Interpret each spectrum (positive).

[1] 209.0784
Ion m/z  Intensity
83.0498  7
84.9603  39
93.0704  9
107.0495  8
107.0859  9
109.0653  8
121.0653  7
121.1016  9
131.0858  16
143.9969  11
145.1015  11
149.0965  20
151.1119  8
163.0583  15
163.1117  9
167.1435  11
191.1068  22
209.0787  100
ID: Composition C9H14NaO4+; not identified further. This ion alone may not settle the call. Some main peaks are unassigned, so the spectrum may be mixed. Retention 3.1 min.

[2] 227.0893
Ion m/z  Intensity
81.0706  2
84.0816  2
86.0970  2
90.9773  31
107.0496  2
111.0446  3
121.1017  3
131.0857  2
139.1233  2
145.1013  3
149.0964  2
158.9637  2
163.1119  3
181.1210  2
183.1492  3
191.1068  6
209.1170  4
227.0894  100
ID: Composition C9H16NaO5+; not identified further. This ion alone may not settle the call. Retention 3.1 min.

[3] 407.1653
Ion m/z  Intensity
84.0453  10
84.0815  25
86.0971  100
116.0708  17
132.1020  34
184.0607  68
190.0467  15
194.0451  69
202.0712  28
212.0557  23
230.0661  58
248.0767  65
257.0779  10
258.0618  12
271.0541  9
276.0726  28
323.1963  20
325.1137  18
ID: Fragments with one fitting formula: 116.0708 C5H10NO2+, 86.0971 C5H12N+, 84.0815 C5H10N+, 84.0453 C4H6NO+. Commonly read as 86.0971 (leucine or isoleucine immonium), 84.0815 (lysine or pipecolate immonium), though other structures fit. Candidate ion formulas, none certain: C16H27N2O10+ (score 0.34, explains 92%). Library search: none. Retention 3.1 min.

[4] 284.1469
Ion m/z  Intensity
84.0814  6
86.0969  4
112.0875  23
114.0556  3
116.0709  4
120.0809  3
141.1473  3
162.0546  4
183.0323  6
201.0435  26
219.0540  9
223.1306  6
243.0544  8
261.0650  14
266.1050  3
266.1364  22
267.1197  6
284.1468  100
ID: Best ion formula, uncertain: C12H23NNaO5+. This ion alone may not settle the call. Retention 3.1 min.

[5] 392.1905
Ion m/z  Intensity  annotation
84.0815  8
86.0971  100
110.0721  5
116.0708  16
136.0508  8
136.0763  7
149.0237  17  C8H5O3+
150.0273  7
164.0457  22
181.0717  14  C6H13O6+
249.1350  100  C11H21O6+ loss of C6H9NO3
249.1558  5
277.1299  24  C12H21O7+ loss of C5H9NO2
295.1414  8
392.1870  27
ID: Best ion formula, uncertain: C17H30NO9+. A better scan would help confirm this. Retention 3.2 min.

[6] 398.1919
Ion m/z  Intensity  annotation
110.0717  4  C5H8N3+
316.1659  15  C17H22N3O3+ loss of CH6O4
317.1496  4  C17H21N2O4+ loss of CH7NO3
318.1812  2
319.1660  3  C17H23N2O4+ loss of CH5NO3
334.1765  16  C17H24N3O4+ loss of CH2O2 + H2O
337.1757  2
352.1871  69  C17H26N3O5+ loss of CH2O2
354.2026  2
380.1810  2
398.1921  100  C18H28N3O7+ precursor
ID: Best ion formula, uncertain: C18H28N3O7+. Retention 3.2 min.

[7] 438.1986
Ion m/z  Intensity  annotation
86.0971  20  C5H12N+
110.0717  43  C5H8N3+
116.0710  8  C5H10NO2+
138.0664  11  C6H8N3O+
166.0613  100  C7H8N3O2+
205.1451  4  C11H17N4+
210.0511  13  C8H8N3O4+
223.1556  4
233.1398  4
251.1505  14
261.1348  20
279.1453  18
323.1351  7  C14H19N4O5+ loss of C5H9NO2
376.1979  10  C18H26N5O4+ loss of CH2O3
ID: Ion C19H28N5O7+, likely [M+H]+ of C19H27N5O7; structure open. Class: Carboxylic acids and derivatives. Retention 3.2 min.

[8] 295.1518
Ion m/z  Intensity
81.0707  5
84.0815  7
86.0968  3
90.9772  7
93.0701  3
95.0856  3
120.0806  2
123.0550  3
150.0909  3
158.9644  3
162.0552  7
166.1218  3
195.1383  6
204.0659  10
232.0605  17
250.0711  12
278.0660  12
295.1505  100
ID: Fragments with one fitting formula: 120.0806 C8H10N+, 95.0856 C7H11+, 93.0701 C7H9+, 86.0968 C5H12N+, 84.0815 C5H10N+, 81.0707 C6H9+. Commonly read as 86.0968 (leucine or isoleucine immonium), 84.0815 (lysine or pipecolate immonium), though other structures fit. Formula: undetermined. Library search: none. Retention 3.2 min.

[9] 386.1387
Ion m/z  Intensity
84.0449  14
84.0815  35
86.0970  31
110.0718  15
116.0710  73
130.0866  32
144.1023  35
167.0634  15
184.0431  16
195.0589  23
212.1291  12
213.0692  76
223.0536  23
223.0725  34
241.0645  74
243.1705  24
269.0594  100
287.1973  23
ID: Fragments with one fitting formula: 144.1023 C7H14NO2+, 130.0866 C6H12NO2+, 116.0710 C5H10NO2+, 86.0970 C5H12N+, 84.0815 C5H10N+, 84.0449 C4H6NO+. Commonly read as 86.0970 (leucine or isoleucine immonium), 84.0815 (lysine or pipecolate immonium), though other structures fit. Candidate ion formulas, none certain: C16H24N3O6S+ (score 0.31, explains 96%). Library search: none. Retention 3.2 min.

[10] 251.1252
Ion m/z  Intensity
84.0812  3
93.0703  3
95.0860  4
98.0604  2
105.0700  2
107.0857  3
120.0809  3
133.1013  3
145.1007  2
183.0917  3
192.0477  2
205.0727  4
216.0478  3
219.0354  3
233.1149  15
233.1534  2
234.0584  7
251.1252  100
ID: Losses from the precursor: H2O to 233.1149. Fragments with one fitting formula: 120.0809 C8H10N+, 107.0857 C8H11+, 98.0604 C5H8NO+, 95.0860 C7H11+, 93.0703 C7H9+, 84.0812 C5H10N+. Commonly read as 120.0809 (phenylalanine immonium), 84.0812 (lysine or pipecolate immonium), though other structures fit. Formula: undetermined. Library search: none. Retention 3.2 min.

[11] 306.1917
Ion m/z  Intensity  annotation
86.0972  5  C5H12N+
97.0656  3  C6H9O+
114.0554  4  C5H8NO2+ loss of C9H20O4
116.0710  13  C5H10NO2+ loss of C9H18O4
118.0506  3  C4H8NO3+ loss of C10H20O3
132.0657  6  C5H10NO3+ loss of C9H18O3
163.1236  6
188.0713  4
210.1489  19  C12H20NO2+ loss of C2H8O4
228.1596  34  C12H22NO3+ loss of C2H6O3
246.1702  29  C12H24NO4+ loss of C2H4O2
252.1598  12  C14H22NO3+ loss of 3 H2O
260.1761  16
265.0510  7
270.1701  16  C14H24NO4+ loss of 2 H2O
283.0630  24
288.1808  9  C14H26NO5+ loss of H2O
306.1910  100  C14H28NO6+ precursor
ID: Best ion formula, uncertain: C14H28NO6+. Retention 3.2 min.

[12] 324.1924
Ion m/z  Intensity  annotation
107.0608  3
116.0709  3
161.1075  51  C10H13N2+ loss of C6H13NO4
163.1231  7  C10H15N2+ loss of C6H11NO4
177.1388  5  C11H17N2+ loss of C5H9NO4
179.1182  6  C10H15N2O+ loss of C6H11NO3
260.1759  11  C15H22N3O+ loss of CH2O2 + H2O
279.1482  4
283.0624  8
306.1814  100  C16H24N3O3+ loss of H2O
324.1921  44  C16H26N3O4+ precursor
ID: Best ion formula, uncertain: C16H26N3O4+. Class: Carboxylic acids and derivatives. A better scan would help confirm this. Retention 3.2 min.

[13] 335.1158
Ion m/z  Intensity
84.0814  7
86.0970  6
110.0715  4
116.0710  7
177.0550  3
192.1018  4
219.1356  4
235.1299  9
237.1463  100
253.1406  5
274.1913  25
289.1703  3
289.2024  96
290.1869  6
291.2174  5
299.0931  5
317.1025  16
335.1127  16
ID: Fragments with one fitting formula: 116.0710 C5H10NO2+, 86.0970 C5H12N+, 84.0814 C5H10N+. Formula: undetermined. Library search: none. Retention 3.3 min.

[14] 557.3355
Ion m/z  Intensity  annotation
84.0816  7  C5H10N+
98.0970  5  C6H12N+
112.1125  20  C7H14N+
116.0714  4  C5H10NO2+
129.1389  16  C7H17N2+
151.0756  6  C9H11O2+
155.1189  5  C8H15N2O+
191.0705  63  C11H11O3+
222.1131  3  C12H16NO3+
247.1449  3  C14H19N2O2+
248.1285  14  C14H18NO3+
293.1870  5  C16H25N2O3+
319.1657  4  C17H23N2O4+
319.2031  6  C18H27N2O3+
376.2230  3  C20H30N3O4+ loss of C10H15NO2
378.2392  6  C20H32N3O4+ loss of C10H13NO2
393.2464  10  C29H31N+•
557.3347  100  C30H45N4O6+ precursor
ID: Best ion formula, uncertain: C30H45N4O6+. Retention 3.3 min.

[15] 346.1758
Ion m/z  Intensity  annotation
84.0815  29  C5H10N+
86.0971  15  C5H12N+
96.0814  7  C6H10N+
113.1078  11  C6H13N2+
116.0711  9  C5H10NO2+
126.0224  9
128.0709  13  C6H10NO2+
130.0864  9  C6H12NO2+
142.0863  14  C7H12NO2+
155.1180  45  C8H15N2O+ loss of C10H9NO3
187.1079  6  C8H15N2O3+ loss of C10H9NO
201.1236  62  C9H17N2O3+ loss of C9H7NO
211.1082  7  C10H15N2O3+ loss of C8H9NO
223.1231  8  C15H15N2+ loss of C3H9NO4
241.1347  8  C15H17N2O+ loss of C3H7NO3
286.1542  10
328.1658  42  C18H22N3O3+ loss of H2O
346.1754  100  C18H24N3O4+ precursor
ID: Best ion formula, uncertain: C18H24N3O4+. Retention 3.3 min.
Structure candidates for C18H23N3O4 [M+H]+, most likely first: 0.16 CC(=O)NC(CCCCNCC(=O)c1c[nH]c2ccccc12)C(=O)O (in silico); 0.84 not listed

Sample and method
Source: Mus musculus
Mass spectrometer: Q Exactive
Preparation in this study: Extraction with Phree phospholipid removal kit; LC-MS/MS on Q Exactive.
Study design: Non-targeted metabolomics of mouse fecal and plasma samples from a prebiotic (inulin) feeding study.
Sample: material: feces; extract: Phree phospholipid removal kit; treatment: inulin prebiotic
Dataset: Plasma and Fecal Samples
Tags: metabolomics, plasma
